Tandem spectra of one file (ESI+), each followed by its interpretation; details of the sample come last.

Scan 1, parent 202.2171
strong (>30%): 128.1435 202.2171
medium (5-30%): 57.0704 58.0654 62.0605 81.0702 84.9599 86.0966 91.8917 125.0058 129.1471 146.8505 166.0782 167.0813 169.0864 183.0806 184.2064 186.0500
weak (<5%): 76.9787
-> Likely formula C12H27NO ([M+H]+, ion C12H28NO+). RT = 226 s

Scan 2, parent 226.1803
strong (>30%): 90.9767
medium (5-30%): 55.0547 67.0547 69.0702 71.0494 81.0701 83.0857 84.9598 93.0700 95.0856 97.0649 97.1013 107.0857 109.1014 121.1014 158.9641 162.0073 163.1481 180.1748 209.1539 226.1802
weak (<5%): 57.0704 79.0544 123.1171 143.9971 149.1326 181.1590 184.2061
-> Best ion formula, uncertain: C13H24NO2+. Some main peaks are unassigned, so the spectrum may be mixed. RT = 230 s

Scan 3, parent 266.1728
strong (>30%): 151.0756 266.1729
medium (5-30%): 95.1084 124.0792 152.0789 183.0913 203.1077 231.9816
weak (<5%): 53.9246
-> The ion is C13H25NNaO3+. This ion alone may not settle the call. RT = 230 s

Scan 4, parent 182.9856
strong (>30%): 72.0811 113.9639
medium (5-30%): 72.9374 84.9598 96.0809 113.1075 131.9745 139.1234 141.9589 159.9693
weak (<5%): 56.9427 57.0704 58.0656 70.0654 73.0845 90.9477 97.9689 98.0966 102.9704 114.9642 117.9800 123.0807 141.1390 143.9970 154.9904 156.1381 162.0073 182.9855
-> Likely iron adduct ion: FeC5H7N2O2+. RT = 231 s

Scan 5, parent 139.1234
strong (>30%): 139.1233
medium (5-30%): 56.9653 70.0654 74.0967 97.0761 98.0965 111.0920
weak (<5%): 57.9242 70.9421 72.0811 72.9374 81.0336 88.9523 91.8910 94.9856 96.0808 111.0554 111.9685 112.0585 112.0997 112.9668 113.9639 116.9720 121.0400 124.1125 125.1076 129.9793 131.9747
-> Best ion formula, uncertain: C8H15N2+. The call may need more than this one scan. RT = 232 s.
Peaks:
m/z 70.0654 C4H8N+ loss of C4H7N
m/z 72.0811 C4H10N+ loss of C4H5N
m/z 74.0967 C4H12N+ loss of C4H3N
m/z 96.0808 C6H10N+ loss of C2H5N
m/z 97.0761 C5H9N2+ loss of C3H6
m/z 98.0965 C6H12N+ loss of C2H3N
m/z 111.0920 C6H11N2+ loss of C2H4
m/z 125.1076 C7H13N2+ loss of CH2
m/z 139.1233 C8H15N2+ precursor

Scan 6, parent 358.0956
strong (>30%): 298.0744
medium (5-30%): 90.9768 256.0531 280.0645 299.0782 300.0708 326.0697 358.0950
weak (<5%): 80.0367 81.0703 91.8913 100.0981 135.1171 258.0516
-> Likely formula C18H16ClN3O3 ([M+H]+, ion C18H17ClN3O3+). RT = 234 s.
Peaks:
m/z 256.0531 C15H11ClNO+ loss of C3H6N2O2
m/z 280.0645 C16H11ClN3+ loss of C2H6O3
m/z 298.0744 C16H13ClN3O+ loss of C2H4O2
m/z 326.0697 C17H13ClN3O2+ loss of CH4O
m/z 358.0950 C18H17ClN3O3+ precursor

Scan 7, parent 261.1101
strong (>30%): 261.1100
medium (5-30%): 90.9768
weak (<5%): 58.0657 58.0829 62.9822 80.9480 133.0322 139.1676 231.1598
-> Reads as inorganic or metal-containing ion. RT = 234 s

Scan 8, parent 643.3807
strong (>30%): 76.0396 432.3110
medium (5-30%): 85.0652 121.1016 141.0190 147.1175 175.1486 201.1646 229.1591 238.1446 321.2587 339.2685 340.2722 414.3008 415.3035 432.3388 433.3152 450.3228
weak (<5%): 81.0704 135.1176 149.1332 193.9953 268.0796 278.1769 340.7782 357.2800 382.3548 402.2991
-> [M+NH4]+ of C32H51NO11; a weak lead is Glycochenodeoxycholic acid 3-glucuronide, CC(CCC(=O)NCC(=O)O)C1CCC2C3C(O)CC4CC(OC5OC(C(=O)O)C(O)C(O)C5O)CCC4(C)C3CCC12C or something close to it. Class: Steroids and steroid derivatives. RT = 237 s.
Peaks:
m/z 76.0396 C2H6NO2+
m/z 81.0704 C6H9+
m/z 85.0652 C5H9O+
m/z 121.1016 C9H13+
m/z 135.1176 C10H15+
m/z 141.0190 C6H5O4+
m/z 147.1175 C11H15+
m/z 149.1332 C11H17+
m/z 175.1486 C13H19+
m/z 201.1646 C15H21+
m/z 229.1591 C16H21O+
m/z 238.1446 C13H20NO3+
m/z 321.2587 C24H33+
m/z 339.2685 C24H35O+
m/z 414.3008 C26H40NO3+
m/z 432.3110 C26H42NO4+
m/z 450.3228 C26H44NO5+ loss of C6H11NO6
Structure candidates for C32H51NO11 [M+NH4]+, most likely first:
Glycochenodeoxycholic acid 3-glucuronide, CC(CCC(=O)NCC(=O)O)C1CCC2C3C(O)CC4CC(OC5OC(C(=O)O)C(O)C(O)C5O)CCC4(C)C3CCC12C 33%
none of these 67%

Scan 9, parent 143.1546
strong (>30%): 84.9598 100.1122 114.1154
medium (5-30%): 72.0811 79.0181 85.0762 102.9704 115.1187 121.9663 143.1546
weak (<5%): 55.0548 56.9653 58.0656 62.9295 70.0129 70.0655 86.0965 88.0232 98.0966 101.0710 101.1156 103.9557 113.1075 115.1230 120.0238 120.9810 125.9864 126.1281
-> Likely formula C8H18N2 ([M+H]+, ion C8H19N2+). RT = 240 s.
Peaks:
m/z 72.0811 C4H10N+ loss of C4H9N
m/z 85.0762 C4H9N2+ loss of C4H10
m/z 100.1122 C6H14N+ loss of C2H5N
m/z 143.1546 C8H19N2+ precursor

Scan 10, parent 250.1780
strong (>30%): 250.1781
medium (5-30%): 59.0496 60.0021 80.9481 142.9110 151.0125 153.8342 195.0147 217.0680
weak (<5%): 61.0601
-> The ion is C13H25NNaO2+. This ion alone may not settle the call. RT = 241 s

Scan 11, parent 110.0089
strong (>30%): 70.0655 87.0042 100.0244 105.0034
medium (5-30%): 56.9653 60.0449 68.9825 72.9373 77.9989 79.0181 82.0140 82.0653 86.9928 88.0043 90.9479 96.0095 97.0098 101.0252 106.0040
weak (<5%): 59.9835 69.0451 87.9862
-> Likely magnesium adduct ion: MgC3H4NO2+. RT = 243 s

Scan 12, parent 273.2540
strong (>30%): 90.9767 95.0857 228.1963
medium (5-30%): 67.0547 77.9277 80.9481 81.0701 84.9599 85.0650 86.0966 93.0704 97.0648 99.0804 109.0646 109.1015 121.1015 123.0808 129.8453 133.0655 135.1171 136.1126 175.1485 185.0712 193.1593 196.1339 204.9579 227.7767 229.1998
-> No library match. No confident formula. Losses from the precursor: C2H7N to 228.1963. By mass alone: 109.1015 C8H13+, 99.0804 C6H11O+, 95.0857 C7H11+, 86.0966 C5H12N+, 85.0650 C5H9O+, 81.0701 C6H9+, 67.0547 C5H7+. RT = 244 s

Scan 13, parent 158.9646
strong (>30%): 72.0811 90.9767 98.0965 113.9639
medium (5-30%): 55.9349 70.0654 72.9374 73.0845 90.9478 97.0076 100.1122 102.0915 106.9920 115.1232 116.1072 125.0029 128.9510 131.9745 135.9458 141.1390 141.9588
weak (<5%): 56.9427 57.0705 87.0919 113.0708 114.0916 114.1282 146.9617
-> Reads as inorganic or metal-containing ion. A better scan would help confirm this. RT = 244 s

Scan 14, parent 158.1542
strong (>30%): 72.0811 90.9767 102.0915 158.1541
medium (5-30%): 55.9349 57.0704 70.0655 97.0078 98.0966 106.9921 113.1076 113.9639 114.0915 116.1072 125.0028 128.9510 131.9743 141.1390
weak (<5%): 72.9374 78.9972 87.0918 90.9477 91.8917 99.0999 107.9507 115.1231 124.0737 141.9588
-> Likely formula C9H19NO ([M+H]+, ion C9H20NO+). RT = 244 s.
Peaks:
m/z 57.0704 C4H9+ loss of C5H11NO
m/z 70.0655 C4H8N+ loss of C5H12O
m/z 72.0811 C4H10N+ loss of C5H10O
m/z 98.0966 C6H12N+ loss of C3H8O
m/z 102.0915 C5H12NO+ loss of C4H8
m/z 114.0915 C6H12NO+ loss of C3H8
m/z 116.1072 C6H14NO+ loss of C3H6
m/z 158.1541 C9H20NO+ precursor
Structure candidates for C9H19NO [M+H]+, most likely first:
N-(2-methylpropyl)pentanamide, CCCCC(=O)NCC(C)C 11%
3-methyl-N-(2-methylpropyl)butanamide, CC(C)CNC(=O)CC(C)C 8%
N,N-dibutylformamide, CCCCN(C=O)CCCC 4%
none of these 77%

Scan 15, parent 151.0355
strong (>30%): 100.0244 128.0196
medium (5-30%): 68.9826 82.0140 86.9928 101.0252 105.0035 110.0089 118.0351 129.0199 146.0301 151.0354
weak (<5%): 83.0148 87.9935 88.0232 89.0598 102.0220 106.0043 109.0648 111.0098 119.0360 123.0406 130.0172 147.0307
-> Likely magnesium adduct ion: MgC5H7N2O2+. RT = 246 s

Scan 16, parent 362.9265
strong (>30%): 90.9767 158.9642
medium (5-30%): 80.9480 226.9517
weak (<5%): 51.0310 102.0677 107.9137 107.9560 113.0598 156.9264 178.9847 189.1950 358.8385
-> Likely salt cluster ion: C5H5O10Na6+. RT = 247 s

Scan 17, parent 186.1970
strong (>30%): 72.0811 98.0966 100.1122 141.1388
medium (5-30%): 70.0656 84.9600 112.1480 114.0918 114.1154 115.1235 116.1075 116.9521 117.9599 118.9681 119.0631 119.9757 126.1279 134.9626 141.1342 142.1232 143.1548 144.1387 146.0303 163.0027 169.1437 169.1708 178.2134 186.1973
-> Likely formula C10H23N3 ([M+H]+, ion C10H24N3+). RT = 251 s.
Peaks:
m/z 70.0656 C4H8N+ loss of C6H16N2
m/z 72.0811 C4H10N+ loss of C6H14N2
m/z 98.0966 C6H12N+ loss of C4H12N2
m/z 100.1122 C6H14N+ loss of C4H10N2
m/z 115.1235 C6H15N2+ loss of C4H9N
m/z 126.1279 C8H16N+ loss of C2H8N2
m/z 141.1388 C8H17N2+ loss of C2H7N
m/z 143.1548 C8H19N2+ loss of C2H5N
m/z 169.1708 C10H21N2+ loss of NH3
m/z 186.1973 C10H24N3+ precursor

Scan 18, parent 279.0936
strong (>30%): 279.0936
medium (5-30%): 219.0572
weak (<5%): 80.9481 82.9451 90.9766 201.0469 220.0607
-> Best ion formula, uncertain: C18H16OP+. RT = 252 s

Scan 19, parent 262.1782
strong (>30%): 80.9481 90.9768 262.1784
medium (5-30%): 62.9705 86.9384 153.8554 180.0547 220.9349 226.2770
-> Reads as inorganic or metal-containing ion. RT = 255 s

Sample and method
Sample origin: Homo sapiens
Acquired on: Q Exactive
Study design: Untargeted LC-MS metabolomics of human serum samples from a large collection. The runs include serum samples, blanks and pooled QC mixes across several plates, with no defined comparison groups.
Material: serum
Study: U19 T1000 Serum Untargeted Metabolomics
